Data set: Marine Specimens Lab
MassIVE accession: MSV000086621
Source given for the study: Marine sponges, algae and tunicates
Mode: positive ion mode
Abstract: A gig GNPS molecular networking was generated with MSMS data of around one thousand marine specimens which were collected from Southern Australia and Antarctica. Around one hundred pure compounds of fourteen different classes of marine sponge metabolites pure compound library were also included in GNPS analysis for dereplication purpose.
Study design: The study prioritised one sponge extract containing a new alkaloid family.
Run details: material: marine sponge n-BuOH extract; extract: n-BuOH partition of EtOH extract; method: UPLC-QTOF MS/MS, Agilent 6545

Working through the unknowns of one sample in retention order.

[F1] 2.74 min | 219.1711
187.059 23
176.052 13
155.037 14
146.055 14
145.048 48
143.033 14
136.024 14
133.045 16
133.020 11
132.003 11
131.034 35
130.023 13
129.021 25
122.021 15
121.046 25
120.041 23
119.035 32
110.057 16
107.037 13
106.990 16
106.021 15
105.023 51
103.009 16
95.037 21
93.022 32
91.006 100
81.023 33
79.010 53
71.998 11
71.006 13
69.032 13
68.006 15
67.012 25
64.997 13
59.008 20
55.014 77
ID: No confident formula. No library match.

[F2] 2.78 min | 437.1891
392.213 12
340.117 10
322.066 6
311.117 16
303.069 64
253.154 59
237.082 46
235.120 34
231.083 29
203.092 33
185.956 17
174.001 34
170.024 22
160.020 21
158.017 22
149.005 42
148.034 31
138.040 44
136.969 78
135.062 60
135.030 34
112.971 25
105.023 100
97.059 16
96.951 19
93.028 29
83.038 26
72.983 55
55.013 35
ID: Best ion formula, uncertain: C24H30NaO6+. A better scan would help confirm this. Some main peaks are unassigned, so the spectrum may be mixed.

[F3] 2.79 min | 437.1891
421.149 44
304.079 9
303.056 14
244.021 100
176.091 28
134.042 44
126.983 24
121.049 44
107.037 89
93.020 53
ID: Best ion formula, uncertain: C24H30NaO6+. A better scan would help confirm this. Some main peaks are unassigned, so the spectrum may be mixed.

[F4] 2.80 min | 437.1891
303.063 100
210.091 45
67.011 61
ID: Best ion formula, uncertain: C24H30NaO6+. A better scan would help confirm this.

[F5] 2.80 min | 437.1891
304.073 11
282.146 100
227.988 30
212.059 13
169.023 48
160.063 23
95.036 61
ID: Best ion formula, uncertain: C24H30NaO6+. A better scan would help confirm this.

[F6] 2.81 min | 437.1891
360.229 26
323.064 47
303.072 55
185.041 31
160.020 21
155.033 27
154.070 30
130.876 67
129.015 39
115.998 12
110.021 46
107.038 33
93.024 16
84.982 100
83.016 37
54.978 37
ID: Best ion formula, uncertain: C24H30NaO6+. A better scan would help confirm this. Some main peaks are unassigned, so the spectrum may be mixed.

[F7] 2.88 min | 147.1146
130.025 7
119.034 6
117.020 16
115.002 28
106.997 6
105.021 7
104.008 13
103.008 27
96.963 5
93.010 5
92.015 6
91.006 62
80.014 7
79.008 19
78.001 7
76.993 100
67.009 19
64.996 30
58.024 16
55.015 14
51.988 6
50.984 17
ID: No confident formula. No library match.

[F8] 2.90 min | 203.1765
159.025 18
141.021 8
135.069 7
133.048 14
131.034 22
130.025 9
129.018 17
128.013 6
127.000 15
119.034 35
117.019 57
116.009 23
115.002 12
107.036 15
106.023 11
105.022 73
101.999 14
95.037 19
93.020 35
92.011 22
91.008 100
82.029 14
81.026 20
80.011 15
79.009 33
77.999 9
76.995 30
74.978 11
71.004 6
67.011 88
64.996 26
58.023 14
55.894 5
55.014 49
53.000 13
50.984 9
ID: No confident formula. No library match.

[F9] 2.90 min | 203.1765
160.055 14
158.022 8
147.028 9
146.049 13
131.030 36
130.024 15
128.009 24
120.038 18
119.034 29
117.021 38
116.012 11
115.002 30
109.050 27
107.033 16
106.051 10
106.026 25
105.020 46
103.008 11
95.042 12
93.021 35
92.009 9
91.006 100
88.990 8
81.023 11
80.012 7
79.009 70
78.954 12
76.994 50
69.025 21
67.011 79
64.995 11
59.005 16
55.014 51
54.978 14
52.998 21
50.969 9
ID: No confident formula. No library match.

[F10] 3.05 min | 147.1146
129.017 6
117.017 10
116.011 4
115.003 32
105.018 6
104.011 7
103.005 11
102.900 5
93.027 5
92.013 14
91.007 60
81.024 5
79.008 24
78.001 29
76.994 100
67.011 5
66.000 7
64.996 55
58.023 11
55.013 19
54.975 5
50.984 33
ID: No confident formula. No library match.

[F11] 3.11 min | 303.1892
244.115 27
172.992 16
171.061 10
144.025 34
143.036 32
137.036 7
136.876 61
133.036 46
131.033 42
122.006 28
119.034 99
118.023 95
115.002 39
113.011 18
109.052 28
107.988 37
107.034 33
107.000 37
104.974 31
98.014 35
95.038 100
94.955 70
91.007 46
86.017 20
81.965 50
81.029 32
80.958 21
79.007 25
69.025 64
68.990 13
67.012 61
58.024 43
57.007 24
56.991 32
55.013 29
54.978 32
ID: Precursor loses C3H9N to 244.115. Fragments with one fitting formula: 115.002 C4H3O4+. No confident formula. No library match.

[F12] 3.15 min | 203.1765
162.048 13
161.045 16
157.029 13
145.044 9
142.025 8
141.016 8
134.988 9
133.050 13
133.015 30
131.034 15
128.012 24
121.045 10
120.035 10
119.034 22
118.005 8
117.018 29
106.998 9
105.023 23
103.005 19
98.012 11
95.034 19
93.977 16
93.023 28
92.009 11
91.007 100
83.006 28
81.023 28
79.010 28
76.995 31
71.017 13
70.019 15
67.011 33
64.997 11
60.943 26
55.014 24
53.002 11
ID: No confident formula. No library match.

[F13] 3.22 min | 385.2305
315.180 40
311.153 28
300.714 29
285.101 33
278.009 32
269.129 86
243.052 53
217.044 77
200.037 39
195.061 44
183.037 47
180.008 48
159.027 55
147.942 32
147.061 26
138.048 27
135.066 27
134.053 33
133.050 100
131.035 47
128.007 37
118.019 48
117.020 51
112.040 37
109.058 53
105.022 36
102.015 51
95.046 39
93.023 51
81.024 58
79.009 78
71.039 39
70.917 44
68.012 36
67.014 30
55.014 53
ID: Fragments with one fitting formula: 112.040 C5H6NO2+, 68.012 C3H2NO+. No confident formula. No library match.

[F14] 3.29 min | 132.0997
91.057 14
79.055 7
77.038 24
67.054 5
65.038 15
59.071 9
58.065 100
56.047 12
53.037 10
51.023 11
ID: Fragments with one fitting formula: 58.065 C3H8N+. No confident formula. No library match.

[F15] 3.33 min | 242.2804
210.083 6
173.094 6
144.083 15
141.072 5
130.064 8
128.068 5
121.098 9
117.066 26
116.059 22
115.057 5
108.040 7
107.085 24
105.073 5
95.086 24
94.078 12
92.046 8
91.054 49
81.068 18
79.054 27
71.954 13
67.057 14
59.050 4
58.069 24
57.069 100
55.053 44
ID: No confident formula. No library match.

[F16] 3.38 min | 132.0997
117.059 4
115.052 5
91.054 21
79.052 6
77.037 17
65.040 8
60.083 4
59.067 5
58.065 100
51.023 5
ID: Fragments with one fitting formula: 58.065 C3H8N+. No confident formula. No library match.
